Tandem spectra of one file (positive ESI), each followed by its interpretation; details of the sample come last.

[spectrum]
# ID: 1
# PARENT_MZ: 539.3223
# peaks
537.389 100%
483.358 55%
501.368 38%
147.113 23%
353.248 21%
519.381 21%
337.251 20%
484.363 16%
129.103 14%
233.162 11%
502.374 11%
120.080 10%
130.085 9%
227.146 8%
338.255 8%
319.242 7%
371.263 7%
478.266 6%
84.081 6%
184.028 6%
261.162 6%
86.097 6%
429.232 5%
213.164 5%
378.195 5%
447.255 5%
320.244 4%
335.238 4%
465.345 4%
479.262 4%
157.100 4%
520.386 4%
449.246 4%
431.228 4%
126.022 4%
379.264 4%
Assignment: The ion is C30H43N4O5+. This scan alone may not settle the call. Some main peaks are unassigned, so the spectrum may be mixed. Elutes at 4.7 min.

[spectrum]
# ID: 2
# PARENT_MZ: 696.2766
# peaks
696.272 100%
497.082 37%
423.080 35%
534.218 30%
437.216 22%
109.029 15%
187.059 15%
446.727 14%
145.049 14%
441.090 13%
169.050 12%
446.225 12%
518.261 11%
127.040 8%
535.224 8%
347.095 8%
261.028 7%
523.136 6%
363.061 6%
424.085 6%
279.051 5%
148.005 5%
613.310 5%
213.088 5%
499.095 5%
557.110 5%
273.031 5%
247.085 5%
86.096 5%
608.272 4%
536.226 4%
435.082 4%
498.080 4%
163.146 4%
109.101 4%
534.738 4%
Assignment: Low-mass fragments fit 127.040 C6H7O3+, 109.101 C8H13+, 86.096 C5H12N+. Formula: undetermined. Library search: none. Elutes at 4.7 min.

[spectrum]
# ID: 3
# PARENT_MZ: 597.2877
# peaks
464.283 100%
465.285 30%
486.265 28% "C25H42O7S+•"
339.268 18% "C24H35O+"
504.274 17% "C25H44O8S+•"
148.003 16%
127.039 15% "C6H7O3+"
187.062 11% "C9H15S2+"
466.286 9%
126.023 9% "C2H8NO3S+"
109.028 8% "C6H5O2+"
457.367 7%
321.256 6% "C16H37N2O2S+"
439.354 5% "C25H47N2O4+ loss of CH2O5S2"
141.018 4% "C6H5O4+"
554.249 4% "C24H44NO9S2+ loss of C2H5N"
247.083 4%
215.178 4%
340.271 4%
159.028 4%
97.030 4%
421.350 3%
354.174 3%
149.134 3%
201.163 3%
361.246 3%
163.060 3%
208.063 3%
161.133 2%
518.219 2%
229.198 2%
99.044 2%
95.086 2%
482.294 2%
109.101 2%
302.137 2%
Assignment: [M+NH4]+ of C26H45NO9S2; probably taurodeoxycholic acid 3-sulfate, CC(CCC(=O)NCCS(=O)(=O)O)C1CCC2C3CCC4CC(OS(=O)(=O)O)CCC4(C)C3CC(O)C12C or a near isomer. Likely class: Steroids and steroid derivatives. (p = 0.77). Elutes at 4.8 min.
Structure candidates for C26H45NO9S2 [M+NH4]+, most likely first: taurodeoxycholic acid 3-sulfate, CC(CCC(=O)NCCS(=O)(=O)O)C1CCC2C3CCC4CC(OS(=O)(=O)O)CCC4(C)C3CC(O)C12C, p=45% | Taurochenodeoxycholic acid 3-sulfate, CC(CCC(=O)NCCS(=O)(=O)O)C1CCC2C3C(O)CC4CC(OS(=O)(=O)O)CCC4(C)C3CCC12C, p=21% | Taurochenodeoxycholic acid 7-sulfate, CC(CCC(=O)NCCS(=O)(=O)O)C1CCC2C3C(OS(=O)(=O)O)CC4CC(O)CCC4(C)C3CCC12C, p=4% | not listed, p=30%

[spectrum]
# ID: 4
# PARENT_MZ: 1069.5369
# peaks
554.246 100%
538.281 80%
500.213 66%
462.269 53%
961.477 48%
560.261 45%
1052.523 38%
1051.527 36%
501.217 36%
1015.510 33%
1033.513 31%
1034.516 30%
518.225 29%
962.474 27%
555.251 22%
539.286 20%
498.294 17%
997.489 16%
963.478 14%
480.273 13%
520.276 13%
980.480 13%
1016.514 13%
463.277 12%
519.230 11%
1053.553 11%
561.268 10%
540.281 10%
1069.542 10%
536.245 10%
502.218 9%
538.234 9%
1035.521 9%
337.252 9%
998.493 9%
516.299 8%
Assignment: Neutral losses: H2O to 1051.527, 2 H2O to 1033.513, 3 H2O to 1015.510. Formula: undetermined. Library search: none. Elutes at 4.9 min.

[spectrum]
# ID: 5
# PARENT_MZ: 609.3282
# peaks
180.102 100% "C10H14NO2+"
303.170 35% "C17H23N2O3+"
484.243 17% "C26H34N3O6+ loss of C7H11NO"
181.106 12%
182.082 12% "C9H12NO3+"
287.139 8% "C16H19N2O3+"
304.172 8%
124.075 7% "C7H10NO+"
164.070 7% "C9H10NO2+"
485.248 6%
317.148 5%
554.246 5%
361.178 3%
301.155 3%
204.088 3%
126.055 3%
462.268 2%
186.075 2%
Assignment: C33H45N4O7+; most likely C33H44N4O7 as [M+H]+. No structure assigned. Likely class: Tetrapyrroles and derivatives. (p = 0.85). Elutes at 5.0 min.
Structure candidates for C33H44N4O7 [M+H]+, most likely first: CCC1=C(C)C(Cc2[nH]c(Cc3[nH]c(CC4NC(=O)C(C)=C4CCO)c(C)c3CCC(=O)O)c(CCC(=O)O)c2C)NC1=O, p=30% | CC=C1C(=O)NC(Cc2[nH]c(Cc3[nH]c(=CC4NC(=O)C(C)C4CC)c(=CO)c3CCC(=O)O)c(CCC(=O)O)c2C)C1C, p=4% | CCC1C(=O)NC(Cc2[nH]c(Cc3[nH]c(C=C4NC(=O)C(C)C4CC)c(C)c3CCC(=O)O)c(CCC(=O)O)c2C)C1=CO, p=4% | not listed, p=62%

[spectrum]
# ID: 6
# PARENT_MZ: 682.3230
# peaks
520.271 100% "C26H43NNaO6S+ loss of C6H10O5"
682.322 97% "precursor"
148.004 38% "C2H7NNaO3S+"
557.308 38% "C30H46NaO8+ loss of C2H7NO3S"
502.261 33% "C26H41NNaO5S+ loss of C6H12O6"
521.272 28%
558.311 15%
484.249 13% "C26H39NNaO4S+ loss of C6H14O7"
503.263 12%
522.271 11%
395.253 9%
462.268 6%
464.269 6% "C22H42NO7S+"
463.273 4%
203.053 4%
485.253 3%
504.262 3%
150.000 2%
559.319 2%
523.274 2%
396.262 2%
Assignment: C32H53NNaO11S+; most likely C32H53NO11S as [M+Na]+. No structure assigned. Likely class: Steroids and steroid derivatives. (p = 0.89). Elutes at 5.0 min.
Structure candidates for C32H53NO11S [M+Na]+, most likely first: CC(CCC(=O)NCCS(=O)(=O)O)C1CCC2C3C(=O)CC4CC(OC5OC(CO)C(O)C(O)C5O)CCC4(C)C3CCC12C (in silico), p=14% | CC(CCC(=O)NCCS(=O)(=O)O)C1CCC2C3C(OC4OC(CO)C(O)C(O)C4O)CC4CC(=O)CCC4(C)C3CCC12C (in silico), p=4% | not listed, p=82%

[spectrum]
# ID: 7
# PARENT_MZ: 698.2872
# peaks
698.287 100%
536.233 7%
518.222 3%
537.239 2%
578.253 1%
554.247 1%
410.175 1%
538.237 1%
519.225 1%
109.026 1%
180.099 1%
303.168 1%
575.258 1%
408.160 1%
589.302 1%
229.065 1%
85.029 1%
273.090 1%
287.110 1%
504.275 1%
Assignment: Neutral losses: C6H10O5 to 536.233, C6H12O6 to 518.222. Low-mass fragments fit 85.029 C4H5O2+. Formula: undetermined. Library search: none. Elutes at 5.0 min.

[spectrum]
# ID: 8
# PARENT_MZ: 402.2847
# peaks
402.285 100% "precursor"
137.132 44% "C10H17+"
155.143 42% "C10H19O+"
181.158 40% "C12H21O+"
163.149 31% "C12H19+"
199.169 24% "C12H23O2+"
95.086 23% "C7H11+"
144.102 18% "C7H14NO2+"
369.244 17%
85.028 16% "C4H5O2+"
121.102 16% "C9H13+"
107.087 13% "C8H11+"
81.070 13% "C6H9+"
145.050 12% "C6H9O4+"
351.233 11%
93.071 10%
241.180 8% "C14H25O3+ loss of C7H15NO3"
182.163 8%
156.145 7%
197.133 7% "C15H17+"
157.103 6%
325.202 6% "C18H29O5+ loss of C3H11NO"
191.106 6% "C12H15O2+"
79.054 6% "C6H7+"
113.096 5% "C7H13O+"
109.101 5% "C8H13+"
122.105 5%
96.089 5%
333.219 5%
163.115 4%
145.104 4%
159.119 4%
175.111 4% "C12H15O+"
227.145 4%
164.152 4%
161.099 4%
Assignment: C21H40NO6+; most likely C21H39NO6 as [M+H]+. No structure assigned. (p = 0.86). Elutes at 5.0 min.

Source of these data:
Organism: Acinonyx jubatus
Acquired on: maXis
Study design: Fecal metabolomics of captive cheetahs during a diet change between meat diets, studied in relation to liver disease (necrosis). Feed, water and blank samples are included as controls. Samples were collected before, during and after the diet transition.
Health: healthy
Method: C18 positive ESI maXis
Treatment: original diet (Special Beef)
Material: feces
Title: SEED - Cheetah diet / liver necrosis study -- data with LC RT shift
